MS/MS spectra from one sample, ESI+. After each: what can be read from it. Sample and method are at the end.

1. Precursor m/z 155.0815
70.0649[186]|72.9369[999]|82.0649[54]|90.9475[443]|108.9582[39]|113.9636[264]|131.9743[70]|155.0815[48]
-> Ion formula probably C7H11N2O2+. Some main peaks are unassigned, so the spectrum may be mixed. tR 279 s.

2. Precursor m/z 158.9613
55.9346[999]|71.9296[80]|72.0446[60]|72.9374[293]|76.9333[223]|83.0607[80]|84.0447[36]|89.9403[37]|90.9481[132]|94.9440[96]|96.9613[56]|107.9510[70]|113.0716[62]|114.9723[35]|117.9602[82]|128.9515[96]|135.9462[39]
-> Reads as inorganic or metal-containing ion. Confidence 0.80. tR 255 s.

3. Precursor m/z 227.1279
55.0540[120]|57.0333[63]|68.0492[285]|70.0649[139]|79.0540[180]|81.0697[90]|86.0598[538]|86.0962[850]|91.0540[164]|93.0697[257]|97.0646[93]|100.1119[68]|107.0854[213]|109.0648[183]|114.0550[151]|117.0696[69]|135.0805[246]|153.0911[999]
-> Small ions: 153.0911 C9H13O2+, 135.0805 C9H11O+, 109.0648 C7H9O+, 107.0854 C8H11+, 97.0646 C6H9O+, 93.0697 C7H9+, 91.0540 C7H7+, 86.0962 C5H12N+, 81.0697 C6H9+, 79.0540 C6H7+, 70.0649 C4H8N+, 68.0492 C4H6N+, 57.0333 C3H5O+, 55.0540 C4H7+. tR 266 s.

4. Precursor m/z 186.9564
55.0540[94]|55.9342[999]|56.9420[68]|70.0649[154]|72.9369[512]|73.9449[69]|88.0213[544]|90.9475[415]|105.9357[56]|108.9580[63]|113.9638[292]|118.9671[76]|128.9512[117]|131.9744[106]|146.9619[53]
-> Reads as inorganic or metal-containing ion. Confidence 0.80. tR 289 s.

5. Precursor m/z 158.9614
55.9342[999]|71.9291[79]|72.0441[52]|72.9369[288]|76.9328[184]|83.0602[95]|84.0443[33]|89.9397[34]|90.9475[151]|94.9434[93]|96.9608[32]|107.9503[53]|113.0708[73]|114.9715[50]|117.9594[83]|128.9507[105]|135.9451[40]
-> Reads as inorganic or metal-containing ion. Confidence 0.80. tR 241 s.

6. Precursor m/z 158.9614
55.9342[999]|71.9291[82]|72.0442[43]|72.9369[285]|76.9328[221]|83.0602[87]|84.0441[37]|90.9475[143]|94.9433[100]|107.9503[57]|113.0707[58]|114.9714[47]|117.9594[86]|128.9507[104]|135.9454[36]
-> Reads as inorganic or metal-containing ion. Confidence 0.80. tR 284 s.

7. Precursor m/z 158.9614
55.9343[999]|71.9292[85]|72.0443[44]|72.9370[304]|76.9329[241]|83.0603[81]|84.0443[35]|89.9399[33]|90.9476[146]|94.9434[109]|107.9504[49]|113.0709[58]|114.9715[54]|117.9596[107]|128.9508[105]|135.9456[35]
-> Reads as inorganic or metal-containing ion. Confidence 0.80. tR 292 s.

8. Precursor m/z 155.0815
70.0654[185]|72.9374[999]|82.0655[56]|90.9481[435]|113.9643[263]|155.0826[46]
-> Ion formula probably C7H11N2O2+. Some main peaks are unassigned, so the spectrum may be mixed. tR 285 s.

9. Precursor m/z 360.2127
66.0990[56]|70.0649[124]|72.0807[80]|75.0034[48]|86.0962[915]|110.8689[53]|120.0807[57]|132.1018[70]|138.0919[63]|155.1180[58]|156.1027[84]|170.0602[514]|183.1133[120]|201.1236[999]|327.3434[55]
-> [M+H]+ of C16H29N3O6; a weak lead is Leu-Asp-Ile, CCC(C)C(NC(=O)C(CC(=O)O)NC(=O)C(N)CC(C)C)C(=O)O or something close to it. Confidence 0.51. tR 249 s.
Annotated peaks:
70.0649 = C4H8N+
72.0807 = C4H10N+
86.0962 = C5H12N+
120.0807 = C8H10N+
132.1018 = C6H14NO2+
138.0919 = C8H12NO+
155.1180 = C8H15N2O+
156.1027 = C8H14NO2+
170.0602 = C11H8NO+
183.1133 = C9H15N2O2+
201.1236 = C9H17N2O3+

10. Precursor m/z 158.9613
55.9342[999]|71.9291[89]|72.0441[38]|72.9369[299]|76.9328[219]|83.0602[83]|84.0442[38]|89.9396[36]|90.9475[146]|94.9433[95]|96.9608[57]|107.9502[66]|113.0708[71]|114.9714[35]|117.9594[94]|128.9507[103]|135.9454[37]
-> Reads as inorganic or metal-containing ion. Confidence 0.80. tR 268 s.

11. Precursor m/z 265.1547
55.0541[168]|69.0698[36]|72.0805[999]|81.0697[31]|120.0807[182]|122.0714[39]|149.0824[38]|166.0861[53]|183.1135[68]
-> Likely Valylphenylalanine, CC(C)C(N)C(=O)NC(Cc1ccccc1)C(=O)O or a close isomer (C14H20N2O3, [M+H]+). Class: Carboxylic acids and derivatives. Confidence 0.76. tR 248 s.
Annotated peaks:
55.0541 = C4H7+
72.0805 = C4H10N+
120.0807 = C8H10N+
166.0861 = C9H12NO2+ loss of C5H9NO
183.1135 = C9H15N2O2+ loss of C5H6O
Candidates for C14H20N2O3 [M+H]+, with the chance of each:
Valylphenylalanine, CC(C)C(N)C(=O)NC(Cc1ccccc1)C(=O)O 0.76
none of these 0.24

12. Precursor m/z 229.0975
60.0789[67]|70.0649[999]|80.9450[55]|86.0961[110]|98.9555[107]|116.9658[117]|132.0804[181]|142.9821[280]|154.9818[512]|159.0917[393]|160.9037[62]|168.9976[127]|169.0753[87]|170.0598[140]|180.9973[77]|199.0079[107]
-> The ion is C13H13N2O2+. A better scan would help confirm this. Confidence 0.98. tR 261 s.
Annotated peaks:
70.0649 = C4H8N+
132.0804 = C9H10N+ loss of C4H3NO2
159.0917 = C10H11N2+ loss of C3H2O2
169.0753 = C11H9N2+ loss of C2H4O2
170.0598 = C11H8NO+ loss of C2H5NO
Candidates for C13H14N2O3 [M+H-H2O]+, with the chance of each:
N-Acetyltryptophan, CC(=O)NC(Cc1c[nH]c2ccccc12)C(=O)O 0.30
none of these 0.70

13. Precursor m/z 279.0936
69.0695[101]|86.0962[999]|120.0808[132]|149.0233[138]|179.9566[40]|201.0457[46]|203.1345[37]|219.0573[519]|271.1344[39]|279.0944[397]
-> Small ions: 120.0808 C8H10N+, 86.0962 C5H12N+, 69.0695 C5H9+. tR 284 s.

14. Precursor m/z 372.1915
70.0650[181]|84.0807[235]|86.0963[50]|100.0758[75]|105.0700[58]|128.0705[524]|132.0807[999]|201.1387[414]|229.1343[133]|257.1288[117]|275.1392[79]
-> Ion C20H26N3O4+, likely [M+H]+ of C20H25N3O4; structure open. Class: Carboxylic acids and derivatives. Confidence 0.73. tR 248 s.
Annotated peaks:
70.0650 = C4H8N+
84.0807 = C5H10N+
86.0963 = C5H12N+
100.0758 = C5H10NO+
105.0700 = C8H9+
128.0705 = C6H10NO2+
132.0807 = C9H10N+
201.1387 = C13H17N2+
229.1343 = C14H17N2O+
257.1288 = C15H17N2O2+
275.1392 = C15H19N2O3+ loss of C5H7NO

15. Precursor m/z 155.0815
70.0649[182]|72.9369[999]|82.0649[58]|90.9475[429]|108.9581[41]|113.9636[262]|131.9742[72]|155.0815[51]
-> Ion formula probably C7H11N2O2+. Some main peaks are unassigned, so the spectrum may be mixed. tR 288 s.

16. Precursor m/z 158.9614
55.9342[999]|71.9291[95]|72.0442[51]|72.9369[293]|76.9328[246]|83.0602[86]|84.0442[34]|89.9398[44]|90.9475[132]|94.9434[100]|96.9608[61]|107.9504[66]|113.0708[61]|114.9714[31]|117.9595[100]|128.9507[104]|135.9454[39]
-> Reads as inorganic or metal-containing ion. Confidence 0.80. tR 280 s.

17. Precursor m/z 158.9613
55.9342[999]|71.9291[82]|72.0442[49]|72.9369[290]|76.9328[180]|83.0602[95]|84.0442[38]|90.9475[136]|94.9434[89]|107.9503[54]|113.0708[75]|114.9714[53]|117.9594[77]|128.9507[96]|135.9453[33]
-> Reads as inorganic or metal-containing ion. Confidence 0.80. tR 249 s.

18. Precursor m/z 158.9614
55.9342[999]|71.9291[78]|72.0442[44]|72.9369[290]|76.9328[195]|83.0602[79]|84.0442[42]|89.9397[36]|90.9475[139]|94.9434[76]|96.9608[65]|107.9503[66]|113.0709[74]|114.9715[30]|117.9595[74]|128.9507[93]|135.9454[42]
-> Reads as inorganic or metal-containing ion. Confidence 0.80. tR 245 s.

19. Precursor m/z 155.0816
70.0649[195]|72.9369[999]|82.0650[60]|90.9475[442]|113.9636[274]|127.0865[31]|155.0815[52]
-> Ion formula probably C7H11N2O2+. Some main peaks are unassigned, so the spectrum may be mixed. tR 245 s.

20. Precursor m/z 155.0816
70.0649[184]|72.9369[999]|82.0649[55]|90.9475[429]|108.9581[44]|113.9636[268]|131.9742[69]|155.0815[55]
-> Ion formula probably C7H11N2O2+. Some main peaks are unassigned, so the spectrum may be mixed. tR 249 s.

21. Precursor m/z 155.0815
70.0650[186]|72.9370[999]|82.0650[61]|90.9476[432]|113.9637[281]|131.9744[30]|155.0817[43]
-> Ion formula probably C7H11N2O2+. Some main peaks are unassigned, so the spectrum may be mixed. tR 256 s.

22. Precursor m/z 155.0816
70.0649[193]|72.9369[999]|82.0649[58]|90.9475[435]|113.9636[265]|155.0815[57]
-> Ion formula probably C7H11N2O2+. Some main peaks are unassigned, so the spectrum may be mixed. tR 260 s.

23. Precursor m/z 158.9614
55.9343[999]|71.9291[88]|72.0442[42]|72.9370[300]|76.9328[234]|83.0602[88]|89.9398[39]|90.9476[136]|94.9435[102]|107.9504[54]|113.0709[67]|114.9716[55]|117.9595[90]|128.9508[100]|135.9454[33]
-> Reads as inorganic or metal-containing ion. Confidence 0.80. tR 289 s.

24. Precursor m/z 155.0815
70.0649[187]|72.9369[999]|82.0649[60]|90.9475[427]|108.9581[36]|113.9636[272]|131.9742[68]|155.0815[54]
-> Ion formula probably C7H11N2O2+. Some main peaks are unassigned, so the spectrum may be mixed. tR 292 s.

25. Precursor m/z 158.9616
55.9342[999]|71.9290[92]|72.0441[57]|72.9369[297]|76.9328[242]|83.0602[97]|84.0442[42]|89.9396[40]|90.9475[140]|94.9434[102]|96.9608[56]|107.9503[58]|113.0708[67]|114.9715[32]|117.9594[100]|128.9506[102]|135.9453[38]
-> Reads as inorganic or metal-containing ion. Confidence 0.80. tR 260 s.

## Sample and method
Species: Amycolatopsis japonicum
Instrument: Orbitrap ID-X
Preparation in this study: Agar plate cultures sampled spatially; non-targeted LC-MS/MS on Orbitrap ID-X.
Sample: setting: agar plate
Study: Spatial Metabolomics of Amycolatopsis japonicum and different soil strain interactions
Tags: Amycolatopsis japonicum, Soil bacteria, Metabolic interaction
